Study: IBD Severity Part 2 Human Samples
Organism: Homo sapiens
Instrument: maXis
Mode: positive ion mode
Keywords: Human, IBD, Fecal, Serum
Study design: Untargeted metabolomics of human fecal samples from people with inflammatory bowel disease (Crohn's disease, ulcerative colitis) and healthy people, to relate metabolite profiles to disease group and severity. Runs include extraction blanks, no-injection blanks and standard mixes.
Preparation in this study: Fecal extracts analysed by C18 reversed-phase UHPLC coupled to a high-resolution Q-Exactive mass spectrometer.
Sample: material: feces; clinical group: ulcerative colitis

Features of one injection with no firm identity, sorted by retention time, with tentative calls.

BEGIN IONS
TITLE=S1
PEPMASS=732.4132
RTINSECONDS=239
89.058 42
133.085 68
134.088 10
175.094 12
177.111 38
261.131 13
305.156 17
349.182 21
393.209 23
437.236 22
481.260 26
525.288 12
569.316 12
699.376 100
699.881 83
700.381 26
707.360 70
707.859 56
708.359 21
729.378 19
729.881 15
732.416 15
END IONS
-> Small ions: 89.058 C4H9O2+. No confident formula. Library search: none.

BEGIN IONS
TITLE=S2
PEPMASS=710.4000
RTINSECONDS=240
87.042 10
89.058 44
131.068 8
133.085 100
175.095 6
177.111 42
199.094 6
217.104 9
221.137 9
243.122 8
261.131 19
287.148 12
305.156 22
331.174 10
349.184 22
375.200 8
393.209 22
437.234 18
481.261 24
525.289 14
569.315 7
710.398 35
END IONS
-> Small ions: 89.058 C4H9O2+, 87.042 C4H7O2+. No confident formula. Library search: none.

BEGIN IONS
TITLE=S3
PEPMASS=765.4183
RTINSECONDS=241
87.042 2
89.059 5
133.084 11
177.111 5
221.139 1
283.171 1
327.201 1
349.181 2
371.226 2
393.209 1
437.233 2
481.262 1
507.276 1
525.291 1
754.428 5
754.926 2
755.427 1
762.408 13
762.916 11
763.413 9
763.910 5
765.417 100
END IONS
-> Small ions: 89.059 C4H9O2+, 87.042 C4H7O2+. No confident formula. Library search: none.

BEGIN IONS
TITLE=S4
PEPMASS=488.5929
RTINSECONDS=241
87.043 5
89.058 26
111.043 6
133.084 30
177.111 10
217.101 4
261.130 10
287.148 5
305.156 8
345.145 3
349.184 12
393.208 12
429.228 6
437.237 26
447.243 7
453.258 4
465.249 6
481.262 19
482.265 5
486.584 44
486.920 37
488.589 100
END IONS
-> Small ions: 89.058 C4H9O2+, 87.043 C4H7O2+. No confident formula. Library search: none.

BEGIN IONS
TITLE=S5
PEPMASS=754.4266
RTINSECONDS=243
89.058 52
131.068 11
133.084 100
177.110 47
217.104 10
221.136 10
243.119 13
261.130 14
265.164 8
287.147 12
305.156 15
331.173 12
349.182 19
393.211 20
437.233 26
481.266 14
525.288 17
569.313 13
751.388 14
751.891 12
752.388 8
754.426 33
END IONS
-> Small ions: 89.058 C4H9O2+. No confident formula. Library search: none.

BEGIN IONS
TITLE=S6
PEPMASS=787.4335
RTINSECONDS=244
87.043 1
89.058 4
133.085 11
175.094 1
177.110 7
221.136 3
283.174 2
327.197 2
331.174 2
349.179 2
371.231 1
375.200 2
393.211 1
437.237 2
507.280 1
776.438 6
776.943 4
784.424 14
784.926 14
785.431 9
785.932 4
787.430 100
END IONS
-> Small ions: 89.058 C4H9O2+, 87.043 C4H7O2+. No confident formula. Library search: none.

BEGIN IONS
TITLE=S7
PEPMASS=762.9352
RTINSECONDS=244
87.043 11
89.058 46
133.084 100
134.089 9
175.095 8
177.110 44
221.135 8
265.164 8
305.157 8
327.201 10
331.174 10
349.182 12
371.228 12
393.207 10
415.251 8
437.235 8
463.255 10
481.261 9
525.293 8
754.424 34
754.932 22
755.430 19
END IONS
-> Small ions: 89.058 C4H9O2+, 87.043 C4H7O2+. No confident formula. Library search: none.

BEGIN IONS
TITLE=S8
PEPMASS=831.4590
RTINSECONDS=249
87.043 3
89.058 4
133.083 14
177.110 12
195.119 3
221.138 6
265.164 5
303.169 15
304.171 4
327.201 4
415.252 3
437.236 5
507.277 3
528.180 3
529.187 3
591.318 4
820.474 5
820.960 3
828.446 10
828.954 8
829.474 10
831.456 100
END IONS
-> Small ions: 89.058 C4H9O2+, 87.043 C4H7O2+. No confident formula. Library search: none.

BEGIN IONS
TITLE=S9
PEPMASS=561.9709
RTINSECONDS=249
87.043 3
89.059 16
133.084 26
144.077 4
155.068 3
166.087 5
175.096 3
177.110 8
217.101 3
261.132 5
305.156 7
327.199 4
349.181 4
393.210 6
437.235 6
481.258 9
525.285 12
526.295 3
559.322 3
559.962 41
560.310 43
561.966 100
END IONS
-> Small ions: 89.059 C4H9O2+, 87.043 C4H7O2+. No confident formula. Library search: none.

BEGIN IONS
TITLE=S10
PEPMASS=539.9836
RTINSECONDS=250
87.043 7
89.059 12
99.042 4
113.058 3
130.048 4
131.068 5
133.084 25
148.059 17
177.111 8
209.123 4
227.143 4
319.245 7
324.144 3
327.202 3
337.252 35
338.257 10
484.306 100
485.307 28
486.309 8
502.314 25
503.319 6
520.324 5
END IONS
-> Small ions: 89.059 C4H9O2+, 87.043 C4H7O2+. No confident formula. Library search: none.

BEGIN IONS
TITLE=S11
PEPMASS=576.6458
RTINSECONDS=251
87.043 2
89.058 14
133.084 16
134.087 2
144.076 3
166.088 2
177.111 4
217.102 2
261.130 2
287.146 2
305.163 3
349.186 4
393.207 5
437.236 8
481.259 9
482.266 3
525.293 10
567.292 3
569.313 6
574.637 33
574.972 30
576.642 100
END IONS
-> Small ions: 89.058 C4H9O2+, 87.043 C4H7O2+. No confident formula. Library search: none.

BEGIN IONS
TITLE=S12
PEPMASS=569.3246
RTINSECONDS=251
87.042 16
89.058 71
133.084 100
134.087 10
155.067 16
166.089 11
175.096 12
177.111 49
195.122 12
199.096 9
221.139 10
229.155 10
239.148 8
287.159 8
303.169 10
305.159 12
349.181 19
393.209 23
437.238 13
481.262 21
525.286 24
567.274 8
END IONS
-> Small ions: 89.058 C4H9O2+, 87.042 C4H7O2+. No confident formula. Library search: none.

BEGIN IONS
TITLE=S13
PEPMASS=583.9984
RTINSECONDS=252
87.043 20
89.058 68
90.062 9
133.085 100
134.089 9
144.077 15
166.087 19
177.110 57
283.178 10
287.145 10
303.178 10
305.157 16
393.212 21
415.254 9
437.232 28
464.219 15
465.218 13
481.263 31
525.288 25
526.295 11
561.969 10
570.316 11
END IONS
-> Small ions: 89.058 C4H9O2+, 87.043 C4H7O2+. No confident formula. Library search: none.

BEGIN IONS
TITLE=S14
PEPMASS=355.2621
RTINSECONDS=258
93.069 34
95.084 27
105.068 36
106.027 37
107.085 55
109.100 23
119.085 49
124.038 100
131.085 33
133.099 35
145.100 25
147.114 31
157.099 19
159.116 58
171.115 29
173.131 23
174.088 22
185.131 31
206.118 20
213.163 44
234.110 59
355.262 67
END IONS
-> Composition C24H35O2+; not identified further. Likely class: Steroids and steroid derivatives. Confidence 1.00.
Annotated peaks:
93.069 C7H9+
95.084 C7H11+
105.068 C8H9+
107.085 C8H11+
109.100 C8H13+
119.085 C9H11+
131.085 C10H11+
133.099 C10H13+
145.100 C11H13+
157.099 C12H13+
159.116 C12H15+
171.115 C13H15+
173.131 C13H17+
185.131 C14H17+
213.163 C16H21+
355.262 C24H35O2+ (precursor)
Candidates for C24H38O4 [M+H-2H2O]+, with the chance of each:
Apocholic acid, CC(CCC(=O)O)C1CCC2=C3CCC4CC(O)CCC4(C)C3CC(O)C21C, p=0.30
CC(CCC(=O)O)C1CCC2C3C(O)CC4=CCCCC4(C)C3CC(O)C12C, p=0.11
something else, p=0.59

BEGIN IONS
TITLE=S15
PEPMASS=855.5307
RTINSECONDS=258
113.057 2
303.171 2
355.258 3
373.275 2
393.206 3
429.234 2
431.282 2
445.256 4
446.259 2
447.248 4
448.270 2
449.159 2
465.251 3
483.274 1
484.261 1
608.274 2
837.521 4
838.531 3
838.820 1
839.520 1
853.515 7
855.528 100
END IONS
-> Best ion formula, uncertain: C48H80KO10+. Another ion of the same compound would help confirm this. Confidence 0.70.
Annotated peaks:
113.057 C6H9O2+
429.234 C24H38KO4+
483.274 C29H39O6+
837.521 C48H78KO9+ (H2O lost)
855.528 C48H80KO10+ (precursor)

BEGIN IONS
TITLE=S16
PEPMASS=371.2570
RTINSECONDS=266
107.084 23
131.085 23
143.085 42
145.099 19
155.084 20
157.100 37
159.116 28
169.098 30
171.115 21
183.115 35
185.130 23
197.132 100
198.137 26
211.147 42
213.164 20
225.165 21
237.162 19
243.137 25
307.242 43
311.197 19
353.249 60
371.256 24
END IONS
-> Ion C24H35O3+, likely [M+H-2H2O]+ of C24H38O5; structure open. Likely class: Steroids and steroid derivatives. Confidence 0.84.
Annotated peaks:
107.084 C8H11+
131.085 C10H11+
143.085 C11H11+
145.099 C11H13+
155.084 C12H11+
157.100 C12H13+
159.116 C12H15+
169.098 C13H13+
171.115 C13H15+
183.115 C14H15+
185.130 C14H17+
197.132 C15H17+
211.147 C16H19+
213.164 C16H21+
237.162 C18H21+
243.137 C16H19O2+
307.242 C23H31+ (CH2O2 + H2O lost)
311.197 C21H27O2+ (C3H8O lost)
371.256 C24H35O3+ (precursor)
Candidates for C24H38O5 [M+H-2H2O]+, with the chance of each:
3-alpha-7-beta-12-keto, CC(CCC(=O)O)C1CCC2C3C(O)CC4CC(O)CCC4(C)C3CC(=O)C12C, p=0.43
CC(CCC(=O)O)C1CC(O)C2=C3CCC4CC(O)CCC4(C)C3CC(O)C21C, p=0.03
something else, p=0.54

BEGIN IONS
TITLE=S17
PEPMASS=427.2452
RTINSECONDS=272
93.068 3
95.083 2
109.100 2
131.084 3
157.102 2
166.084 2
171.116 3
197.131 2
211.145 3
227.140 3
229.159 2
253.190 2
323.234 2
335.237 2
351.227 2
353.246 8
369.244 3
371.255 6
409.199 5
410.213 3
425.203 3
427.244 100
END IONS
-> Best ion formula, uncertain: C24H36NaO5+. Confidence 0.54.
Annotated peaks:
93.068 C7H9+
109.100 C8H13+
131.084 C10H11+
171.116 C13H15+
197.131 C15H17+
229.159 C16H21O+
335.237 C24H31O+ (H5NaO4 lost)
353.246 C24H33O2+ (H3NaO3 lost)
427.244 C24H36NaO5+ (precursor)

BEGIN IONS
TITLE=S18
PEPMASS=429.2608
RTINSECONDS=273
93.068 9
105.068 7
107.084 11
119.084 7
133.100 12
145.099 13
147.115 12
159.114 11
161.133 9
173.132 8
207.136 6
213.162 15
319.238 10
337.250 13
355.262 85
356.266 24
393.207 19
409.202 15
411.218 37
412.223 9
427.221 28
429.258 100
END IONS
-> Ion C24H38NaO5+, likely [M+Na]+ of C24H38O5; structure open. This scan alone may not settle the call. Confidence 0.75.
Annotated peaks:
93.068 C7H9+
105.068 C8H9+
107.084 C8H11+
119.084 C9H11+
133.100 C10H13+
145.099 C11H13+
147.115 C11H15+
173.132 C13H17+
207.136 C13H19O2+
213.162 C16H21+
355.262 C24H35O2+ (H3NaO3 lost)
429.258 C24H38NaO5+ (precursor)
Candidates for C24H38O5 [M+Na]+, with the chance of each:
3beta,7alpha,12alpha-Trihydroxychol-5-en-24-oic Acid, CC(CCC(=O)O)C1CCC2C3C(O)C=C4CC(O)CCC4(C)C3CC(O)C12C, p=0.25
something else, p=0.75

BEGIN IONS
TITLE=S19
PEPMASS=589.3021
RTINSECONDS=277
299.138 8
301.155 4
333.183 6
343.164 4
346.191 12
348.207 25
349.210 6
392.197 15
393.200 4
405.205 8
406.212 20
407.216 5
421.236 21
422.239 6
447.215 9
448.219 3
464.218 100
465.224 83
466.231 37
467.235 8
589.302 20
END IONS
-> Ion C33H41N4O6+, likely [M+H]+ of C33H40N4O6; structure open. Likely class: Tetrapyrroles and derivatives. Confidence 0.87.
Annotated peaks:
333.183 C23H25O2+
346.191 C22H24N3O+
465.224 C28H33O6+
589.302 C33H41N4O6+ (precursor)
Candidates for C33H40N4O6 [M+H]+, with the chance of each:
CC=C1C(=CC2=NC(=Cc3[nH]c(CC4NC(=O)C(CC)=C4C)c(C)c3CCC(=O)O)C(CCC(=O)O)=C2C)NC(=O)C1C (in silico), p=0.13
something else, p=0.87

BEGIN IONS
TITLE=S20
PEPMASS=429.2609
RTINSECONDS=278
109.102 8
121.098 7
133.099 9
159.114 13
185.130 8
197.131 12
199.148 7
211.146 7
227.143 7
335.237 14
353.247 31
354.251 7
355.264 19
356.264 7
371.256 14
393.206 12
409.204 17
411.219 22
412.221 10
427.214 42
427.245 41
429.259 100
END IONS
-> Best ion formula, uncertain: C24H38NaO5+.

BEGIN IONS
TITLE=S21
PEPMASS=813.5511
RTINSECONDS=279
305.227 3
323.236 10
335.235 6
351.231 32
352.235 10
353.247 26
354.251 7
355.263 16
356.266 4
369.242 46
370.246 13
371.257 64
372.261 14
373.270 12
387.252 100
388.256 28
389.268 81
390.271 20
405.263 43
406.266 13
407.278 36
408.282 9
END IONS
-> Best ion formula, uncertain: C48H77O10+. Confidence 0.71.
Annotated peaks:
323.236 C23H31O+
335.235 C24H31O+
351.231 C24H31O2+
353.247 C24H33O2+
355.263 C24H35O2+
371.257 C24H35O3+
373.270 C24H37O3+
387.252 C24H35O4+
389.268 C24H37O4+
405.263 C24H37O5+
407.278 C24H39O5+

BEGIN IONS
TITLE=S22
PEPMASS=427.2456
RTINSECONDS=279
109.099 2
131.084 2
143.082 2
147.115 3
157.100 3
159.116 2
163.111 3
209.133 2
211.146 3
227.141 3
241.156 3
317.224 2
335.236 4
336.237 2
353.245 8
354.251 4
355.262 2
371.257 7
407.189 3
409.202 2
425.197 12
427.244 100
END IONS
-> Ion C24H36NaO5+, likely [M+Na]+ of C24H36O5; structure open. Likely class: Steroids and steroid derivatives. Another ion of the same compound would help confirm this. Confidence 0.76.
Annotated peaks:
131.084 C10H11+
147.115 C11H15+
157.100 C12H13+
159.116 C12H15+
163.111 C11H15O+
211.146 C16H19+
227.141 C16H19O+
335.236 C24H31O+ (H5NaO4 lost)
427.244 C24H36NaO5+ (precursor)
